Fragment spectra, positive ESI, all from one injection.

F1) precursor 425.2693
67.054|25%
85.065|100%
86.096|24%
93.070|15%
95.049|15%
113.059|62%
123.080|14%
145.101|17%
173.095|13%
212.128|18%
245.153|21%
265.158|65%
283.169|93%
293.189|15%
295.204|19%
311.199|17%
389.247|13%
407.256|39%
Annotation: Small ions: 145.101 C11H13+, 123.080 C8H11O+, 113.059 C6H9O2+, 95.049 C6H7O+, 93.070 C7H9+, 86.096 C5H12N+, 85.065 C5H9O+, 67.054 C5H7+. Commonly read as 86.096 (leucine or isoleucine immonium), though other structures fit. RT 4.3 min.

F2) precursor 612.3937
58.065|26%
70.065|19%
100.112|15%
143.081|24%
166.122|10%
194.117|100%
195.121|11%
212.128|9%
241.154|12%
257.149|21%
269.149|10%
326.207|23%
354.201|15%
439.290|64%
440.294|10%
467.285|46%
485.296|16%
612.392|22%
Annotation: Candidate ion formulas, none certain: C30H54N5O8+ 0.46. Small ions: 166.122 C10H16NO+, 143.081 C6H11N2O2+, 100.112 C6H14N+, 70.065 C4H8N+, 58.065 C3H8N+. Commonly read as 70.065 (proline immonium), though other structures fit. RT 4.3 min.

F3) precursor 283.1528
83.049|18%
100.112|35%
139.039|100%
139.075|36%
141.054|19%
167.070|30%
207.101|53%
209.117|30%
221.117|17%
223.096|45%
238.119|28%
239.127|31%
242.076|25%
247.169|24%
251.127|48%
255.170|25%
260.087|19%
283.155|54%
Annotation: Mass differences fit CH4O to 251.127. Small ions: 141.054 C7H9O3+, 139.039 C7H7O3+, 100.112 C6H14N+, 83.049 C5H7O+. RT 4.3 min.

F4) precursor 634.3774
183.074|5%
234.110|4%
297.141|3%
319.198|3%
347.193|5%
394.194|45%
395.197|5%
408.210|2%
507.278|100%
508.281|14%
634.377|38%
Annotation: Ion formula probably C30H53N5NaO8+. RT 4.3 min.
Peak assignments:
183.074 C6H12N2NaO3+
234.110 C11H17NNaO3+
347.193 C17H28N2NaO4+
507.278 C23H40N4NaO7+
634.377 C30H53N5NaO8+ (precursor)

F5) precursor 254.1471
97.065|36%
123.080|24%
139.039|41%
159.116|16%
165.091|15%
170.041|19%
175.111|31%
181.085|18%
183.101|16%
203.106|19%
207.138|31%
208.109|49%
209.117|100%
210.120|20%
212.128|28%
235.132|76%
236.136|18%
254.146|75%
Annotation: Small ions: 97.065 C6H9O+. RT 4.3 min.

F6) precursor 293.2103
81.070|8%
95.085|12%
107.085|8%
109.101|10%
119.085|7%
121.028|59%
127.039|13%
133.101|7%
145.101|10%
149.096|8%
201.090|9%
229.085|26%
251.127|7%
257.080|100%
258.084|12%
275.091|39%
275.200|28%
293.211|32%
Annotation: Ion formula C18H29O3+; adduct and structure open. RT 4.3 min.

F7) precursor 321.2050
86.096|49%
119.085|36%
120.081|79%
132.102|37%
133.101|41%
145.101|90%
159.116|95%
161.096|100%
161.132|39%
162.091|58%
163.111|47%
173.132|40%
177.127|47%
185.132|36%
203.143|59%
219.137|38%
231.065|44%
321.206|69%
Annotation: Small ions: 173.132 C13H17+, 163.111 C11H15O+, 161.132 C12H17+, 159.116 C12H15+, 145.101 C11H13+, 133.101 C10H13+, 132.102 C6H14NO2+, 120.081 C8H10N+, 119.085 C9H11+, 86.096 C5H12N+. Commonly read as 120.081 (phenylalanine immonium), 86.096 (leucine or isoleucine immonium), though other structures fit. RT 4.3 min.

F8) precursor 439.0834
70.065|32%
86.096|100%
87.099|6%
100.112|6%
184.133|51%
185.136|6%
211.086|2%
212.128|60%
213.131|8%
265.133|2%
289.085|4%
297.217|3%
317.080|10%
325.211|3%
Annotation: Candidate ion formulas, none certain: C15H23N2O9S2+ 0.20. Small ions: 100.112 C6H14N+, 86.096 C5H12N+, 70.065 C4H8N+. Commonly read as 86.096 (leucine or isoleucine immonium), 70.065 (proline immonium), though other structures fit. RT 4.3 min.

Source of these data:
Sample origin: Alternaria
Mass spectrometer: Q Exactive
Time: 3 weeks
Method: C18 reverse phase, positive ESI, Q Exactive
Extract: ethyl acetate
Material: fungal culture extract
Project: Chemical and Genetic Fungal Diversity
Keywords: LCMS, ALTERNARIA
